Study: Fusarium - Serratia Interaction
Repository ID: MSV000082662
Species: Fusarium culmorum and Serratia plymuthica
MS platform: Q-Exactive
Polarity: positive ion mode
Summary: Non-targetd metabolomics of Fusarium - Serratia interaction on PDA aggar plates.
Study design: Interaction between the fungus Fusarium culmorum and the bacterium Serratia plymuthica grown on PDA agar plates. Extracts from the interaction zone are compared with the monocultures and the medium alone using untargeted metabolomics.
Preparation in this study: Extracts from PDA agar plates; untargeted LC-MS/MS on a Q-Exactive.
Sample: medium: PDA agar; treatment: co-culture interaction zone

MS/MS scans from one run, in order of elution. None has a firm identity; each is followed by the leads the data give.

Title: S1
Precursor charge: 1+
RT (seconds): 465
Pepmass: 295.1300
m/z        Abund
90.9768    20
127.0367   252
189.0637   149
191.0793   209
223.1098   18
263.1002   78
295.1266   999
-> Unassigned.

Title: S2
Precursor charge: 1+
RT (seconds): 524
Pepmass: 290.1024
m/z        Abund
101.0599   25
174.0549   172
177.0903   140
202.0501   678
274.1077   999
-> Best ion formula, uncertain: C15H16NO5+.

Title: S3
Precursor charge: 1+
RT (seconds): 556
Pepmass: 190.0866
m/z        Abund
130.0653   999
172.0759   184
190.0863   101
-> Ion C11H12NO2+, likely [M+H]+ of C11H11NO2; structure open. (p = 0.99).
Candidates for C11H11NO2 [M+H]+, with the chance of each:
Indole-3-propionic acid, O=C(O)CCc1c[nH]c2ccccc12 0.30
2-(1,2-dihydroquinolin-2-yl)acetic acid, O=C(O)CC1C=Cc2ccccc2N1 0.03
none of these 0.67
Assigned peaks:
130.0653 = C9H8N+
172.0759 = C11H10NO+
190.0863 = C11H12NO2+ precursor

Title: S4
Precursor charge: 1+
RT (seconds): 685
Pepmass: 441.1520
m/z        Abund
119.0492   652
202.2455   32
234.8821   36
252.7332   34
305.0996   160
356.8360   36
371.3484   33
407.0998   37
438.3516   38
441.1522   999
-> Best ion formula, uncertain: C22H26NaO8+. (p = 0.87).
Candidates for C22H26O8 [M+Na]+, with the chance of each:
Cc1ccccc1C(=O)Oc1ccc(CCOC2OC(CO)C(O)C(O)C2O)cc1 0.12
Cc1ccc(C(=O)Oc2ccc(CCOC3OC(CO)C(O)C(O)C3O)cc2)cc1 0.04
none of these 0.84
Assigned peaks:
119.0492 = C8H7O+
305.0996 = C14H18NaO6+
441.1522 = C22H26NaO8+ precursor

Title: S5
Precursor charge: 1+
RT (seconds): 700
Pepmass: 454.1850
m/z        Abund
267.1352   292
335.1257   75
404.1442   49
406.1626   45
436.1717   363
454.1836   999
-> Best ion formula, uncertain: C23H29NNaO7+. Another ion of the same compound would help confirm this. (p = 0.88).
Assigned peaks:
267.1352 = C16H20NaO2+
406.1626 = C22H25NNaO5+
436.1717 = C23H27NNaO6+
454.1836 = C23H29NNaO7+ precursor

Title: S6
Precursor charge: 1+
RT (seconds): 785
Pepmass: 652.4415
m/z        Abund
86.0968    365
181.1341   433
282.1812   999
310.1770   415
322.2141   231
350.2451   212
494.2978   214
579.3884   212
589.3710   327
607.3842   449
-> Mass differences fit C2H7N to 607.3842. Fragments with one fitting formula: 86.0968 C5H12N+. Possible markers: 86.0968 (leucine or isoleucine immonium).

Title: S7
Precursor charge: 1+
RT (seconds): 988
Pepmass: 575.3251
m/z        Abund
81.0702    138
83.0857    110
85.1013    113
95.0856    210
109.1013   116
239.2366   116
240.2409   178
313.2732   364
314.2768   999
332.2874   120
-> Fragments with one fitting formula: 109.1013 C8H13+, 95.0856 C7H11+, 85.1013 C6H13+, 83.0857 C6H11+, 81.0702 C6H9+.

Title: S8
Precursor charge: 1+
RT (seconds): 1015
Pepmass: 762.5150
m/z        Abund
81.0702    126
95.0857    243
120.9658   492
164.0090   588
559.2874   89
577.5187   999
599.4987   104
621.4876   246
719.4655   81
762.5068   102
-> Fragments with one fitting formula: 95.0857 C7H11+, 81.0702 C6H9+.

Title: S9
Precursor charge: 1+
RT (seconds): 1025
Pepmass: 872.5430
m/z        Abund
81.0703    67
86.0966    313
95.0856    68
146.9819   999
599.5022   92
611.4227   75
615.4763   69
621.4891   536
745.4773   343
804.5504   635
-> Fragments with one fitting formula: 95.0856 C7H11+, 86.0966 C5H12N+, 81.0703 C6H9+. Possible markers: 86.0966 (leucine or isoleucine immonium).

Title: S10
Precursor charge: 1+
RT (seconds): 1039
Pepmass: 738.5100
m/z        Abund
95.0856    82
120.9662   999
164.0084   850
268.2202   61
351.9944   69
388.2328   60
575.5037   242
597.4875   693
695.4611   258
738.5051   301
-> The ion is C39H74NNaO8P+. Class: Glycerophospholipids. (p = 0.97).
Assigned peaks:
95.0856 = C7H11+
164.0084 = C2H8NNaO4P+
695.4611 = C37H69NaO8P+
738.5051 = C39H74NNaO8P+ precursor

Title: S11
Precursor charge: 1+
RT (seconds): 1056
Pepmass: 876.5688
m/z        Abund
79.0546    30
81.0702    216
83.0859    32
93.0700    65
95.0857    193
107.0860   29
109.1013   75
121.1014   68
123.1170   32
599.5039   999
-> Tentatively the lipid PI 36:4 (C45H79O13P, [M+NH4]+). (p = 0.57).
Assigned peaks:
81.0702 = C6H9+
93.0700 = C7H9+
95.0857 = C7H11+
109.1013 = C8H13+
121.1014 = C9H13+
599.5039 = C39H67O4+

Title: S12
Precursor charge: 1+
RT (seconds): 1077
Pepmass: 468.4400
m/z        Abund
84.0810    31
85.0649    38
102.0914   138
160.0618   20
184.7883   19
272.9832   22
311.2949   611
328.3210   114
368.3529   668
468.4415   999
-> Likely CCCCCCCCCCCCCCCCCC(=O)OCCN1C(C)(C)CC(O)CC1(C)C or a close isomer (C29H57NO3, [M+H]+). Class: Fatty Acyls. (p = 0.71).
Candidates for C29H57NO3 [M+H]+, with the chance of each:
CCCCCCCCCCCCCCCCCC(=O)OCCN1C(C)(C)CC(O)CC1(C)C 0.71
none of these 0.29
Assigned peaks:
84.0810 = C5H10N+
85.0649 = C5H9O+
102.0914 = C5H12NO+
311.2949 = C20H39O2+
328.3210 = C20H42NO2+
368.3529 = C23H46NO2+
468.4415 = C29H58NO3+ precursor

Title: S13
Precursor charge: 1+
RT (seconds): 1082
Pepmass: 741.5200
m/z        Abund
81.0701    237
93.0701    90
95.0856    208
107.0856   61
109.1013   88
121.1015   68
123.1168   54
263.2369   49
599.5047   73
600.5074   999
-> Fragments with one fitting formula: 123.1168 C9H15+, 121.1015 C9H13+, 109.1013 C8H13+, 107.0856 C8H11+, 95.0856 C7H11+, 93.0701 C7H9+, 81.0701 C6H9+.

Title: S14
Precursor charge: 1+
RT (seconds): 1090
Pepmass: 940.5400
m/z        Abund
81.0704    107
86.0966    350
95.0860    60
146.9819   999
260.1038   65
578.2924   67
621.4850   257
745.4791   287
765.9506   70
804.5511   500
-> Fragments with one fitting formula: 95.0860 C7H11+, 86.0966 C5H12N+, 81.0704 C6H9+. Possible markers: 86.0966 (leucine or isoleucine immonium).

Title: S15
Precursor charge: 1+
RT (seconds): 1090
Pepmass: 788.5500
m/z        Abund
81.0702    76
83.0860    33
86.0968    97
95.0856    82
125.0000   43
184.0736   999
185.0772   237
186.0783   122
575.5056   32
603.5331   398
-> Ion C42H79NO10P+, likely [M+H]+ of C42H78NO10P; structure open. Class: Glycerophospholipids. This scan alone may not settle the call. (p = 0.81).
Assigned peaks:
81.0702 = C6H9+
86.0968 = C5H12N+
95.0856 = C7H11+
125.0000 = C2H6O4P+
184.0736 = C5H15NO4P+
603.5331 = C39H71O4+

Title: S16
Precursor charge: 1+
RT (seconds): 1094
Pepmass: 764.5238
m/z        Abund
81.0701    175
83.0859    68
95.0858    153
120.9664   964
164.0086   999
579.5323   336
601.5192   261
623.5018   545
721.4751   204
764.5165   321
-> Mass differences fit C2H8NO4P to 623.5018. Fragments with one fitting formula: 95.0858 C7H11+, 83.0859 C6H11+, 81.0701 C6H9+.

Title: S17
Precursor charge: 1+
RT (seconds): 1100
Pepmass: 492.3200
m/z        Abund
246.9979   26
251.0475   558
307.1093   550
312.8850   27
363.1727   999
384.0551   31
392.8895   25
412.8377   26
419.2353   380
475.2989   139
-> Tentatively bis(2,4-ditert-butylphenyl) hydrogen phosphate, CC(C)(C)c1ccc(OP(=O)(O)Oc2ccc(C(C)(C)C)cc2C(C)(C)C)c(C(C)(C)C)c1 (C28H43O4P, [M+NH4]+). (p = 0.63).
Candidates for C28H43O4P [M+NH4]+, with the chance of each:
bis(2,4-ditert-butylphenyl) hydrogen phosphate, CC(C)(C)c1ccc(OP(=O)(O)Oc2ccc(C(C)(C)C)cc2C(C)(C)C)c(C(C)(C)C)c1 0.63
bis(2,6-ditert-butylphenyl) hydrogen phosphate, CC(C)(C)c1cccc(C(C)(C)C)c1OP(=O)(O)Oc1c(C(C)(C)C)cccc1C(C)(C)C 0.04
bis(3,5-ditert-butylphenyl) hydrogen phosphate, CC(C)(C)c1cc(OP(=O)(O)Oc2cc(C(C)(C)C)cc(C(C)(C)C)c2)cc(C(C)(C)C)c1 0.03
none of these 0.30
Assigned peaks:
307.1093 = C16H20O4P+
363.1727 = C20H28O4P+
419.2353 = C24H36O4P+
475.2989 = C28H44O4P+

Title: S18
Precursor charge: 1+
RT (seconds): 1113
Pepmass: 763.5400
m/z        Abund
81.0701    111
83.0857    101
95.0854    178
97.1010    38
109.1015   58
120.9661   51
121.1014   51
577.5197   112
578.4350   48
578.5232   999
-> Fragments with one fitting formula: 121.1014 C9H13+, 109.1015 C8H13+, 95.0854 C7H11+, 83.0857 C6H11+, 81.0701 C6H9+.

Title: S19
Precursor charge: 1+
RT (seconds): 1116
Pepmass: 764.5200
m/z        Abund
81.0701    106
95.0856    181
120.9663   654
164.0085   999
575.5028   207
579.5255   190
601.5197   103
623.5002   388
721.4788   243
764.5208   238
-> Mass differences fit C2H8NO4P to 623.5002. Fragments with one fitting formula: 95.0856 C7H11+, 81.0701 C6H9+.

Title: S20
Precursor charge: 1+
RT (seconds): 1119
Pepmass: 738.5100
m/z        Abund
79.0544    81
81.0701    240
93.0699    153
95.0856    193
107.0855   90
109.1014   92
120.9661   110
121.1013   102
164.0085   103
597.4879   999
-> Probably PE 34:2, C39H74NO8P, as [M+Na]+. Another ion of the same compound would help confirm this. (p = 0.84).
Assigned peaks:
79.0544 = C6H7+
81.0701 = C6H9+
93.0699 = C7H9+
95.0856 = C7H11+
107.0855 = C8H11+
109.1014 = C8H13+
121.1013 = C9H13+
164.0085 = C2H8NNaO4P+

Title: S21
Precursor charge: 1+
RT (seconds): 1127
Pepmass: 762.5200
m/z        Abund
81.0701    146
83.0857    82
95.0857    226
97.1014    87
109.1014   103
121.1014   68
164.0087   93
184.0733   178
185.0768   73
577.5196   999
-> Fragments with one fitting formula: 121.1014 C9H13+, 109.1014 C8H13+, 97.1014 C7H13+, 95.0857 C7H11+, 83.0857 C6H11+, 81.0701 C6H9+.

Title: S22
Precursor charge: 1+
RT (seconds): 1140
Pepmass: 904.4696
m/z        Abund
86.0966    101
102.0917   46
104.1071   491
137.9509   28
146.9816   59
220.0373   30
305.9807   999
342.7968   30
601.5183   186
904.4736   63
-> Fragments with one fitting formula: 104.1071 C5H14NO+, 86.0966 C5H12N+. Possible markers: 104.1071 (choline).

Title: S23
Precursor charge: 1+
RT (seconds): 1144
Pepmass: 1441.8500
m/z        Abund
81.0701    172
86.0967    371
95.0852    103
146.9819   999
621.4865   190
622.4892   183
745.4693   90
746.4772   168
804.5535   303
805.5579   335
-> Fragments with one fitting formula: 95.0852 C7H11+, 86.0967 C5H12N+, 81.0701 C6H9+. Possible markers: 86.0967 (leucine or isoleucine immonium).

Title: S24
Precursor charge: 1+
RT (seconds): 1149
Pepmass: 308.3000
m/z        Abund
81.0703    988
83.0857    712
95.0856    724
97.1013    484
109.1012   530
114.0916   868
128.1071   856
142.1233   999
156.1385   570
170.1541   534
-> Fragments with one fitting formula: 97.1013 C7H13+, 95.0856 C7H11+, 83.0857 C6H11+, 81.0703 C6H9+.

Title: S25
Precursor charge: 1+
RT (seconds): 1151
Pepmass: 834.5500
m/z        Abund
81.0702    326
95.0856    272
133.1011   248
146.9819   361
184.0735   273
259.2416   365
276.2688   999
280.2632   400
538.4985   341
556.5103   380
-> Fragments with one fitting formula: 133.1011 C10H13+, 95.0856 C7H11+, 81.0702 C6H9+.

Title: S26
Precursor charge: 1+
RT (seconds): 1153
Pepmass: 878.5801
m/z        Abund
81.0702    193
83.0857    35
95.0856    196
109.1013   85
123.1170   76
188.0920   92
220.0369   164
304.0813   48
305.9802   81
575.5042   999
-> Tentatively CCCCCC=CCC=CCCCCCCCC(=O)OC(COC(=O)CCCCCCCCCCCCCCC)COP(=O)(O)OCCNCC1(O)OCC(O)C(O)C1O or a related isomer (C45H84NO13P, [M+H]+). Class: Glycerophospholipids. (p = 0.64).
Candidates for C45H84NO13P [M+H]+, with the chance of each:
CCCCCC=CCC=CCCCCCCCC(=O)OC(COC(=O)CCCCCCCCCCCCCCC)COP(=O)(O)OCCNCC1(O)OCC(O)C(O)C1O 0.64
none of these 0.36
Assigned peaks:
81.0702 = C6H9+
95.0856 = C7H11+
109.1013 = C8H13+
123.1170 = C9H15+
188.0920 = C8H14NO4+
220.0369 = C7H11NO5P+
575.5042 = C37H67O4+

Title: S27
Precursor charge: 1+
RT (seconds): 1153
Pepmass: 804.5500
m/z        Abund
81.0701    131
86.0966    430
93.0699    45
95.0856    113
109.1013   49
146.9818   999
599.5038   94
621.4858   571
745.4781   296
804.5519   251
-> Tentatively the lipid PC 36:4 (C44H80NO8P, [M+Na]+). (p = 0.60).
Assigned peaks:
81.0701 = C6H9+
86.0966 = C5H12N+
93.0699 = C7H9+
95.0856 = C7H11+
109.1013 = C8H13+
146.9818 = C2H5NaO4P+
745.4781 = C41H71NaO8P+
804.5519 = C44H80NNaO8P+ precursor

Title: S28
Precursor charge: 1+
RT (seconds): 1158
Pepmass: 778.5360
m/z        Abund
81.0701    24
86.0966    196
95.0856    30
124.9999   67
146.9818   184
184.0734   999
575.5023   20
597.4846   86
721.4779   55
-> Ion C44H77NO8P+, likely [M+H]+ of C44H76NO8P; structure open. (p = 0.88).
Assigned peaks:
86.0966 = C5H12N+
124.9999 = C2H6O4P+
184.0734 = C5H15NO4P+
721.4779 = C41H70O8P+

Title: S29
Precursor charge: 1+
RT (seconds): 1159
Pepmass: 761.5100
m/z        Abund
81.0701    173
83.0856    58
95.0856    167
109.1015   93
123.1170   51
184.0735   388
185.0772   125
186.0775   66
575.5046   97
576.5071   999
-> Tentatively the lipid PS 34:2 (C40H74NO10P, [M+H]+). The selected precursor is its M+1 isotope peak. (p = 0.61)

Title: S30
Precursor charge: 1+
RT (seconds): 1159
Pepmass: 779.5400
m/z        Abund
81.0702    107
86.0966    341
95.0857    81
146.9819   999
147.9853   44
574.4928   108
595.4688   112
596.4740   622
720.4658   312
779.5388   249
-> Tentatively the lipid PC 34:3 (C42H78NO8P, [M+Na]+). The selected precursor is its M+1 isotope peak. (p = 0.64)
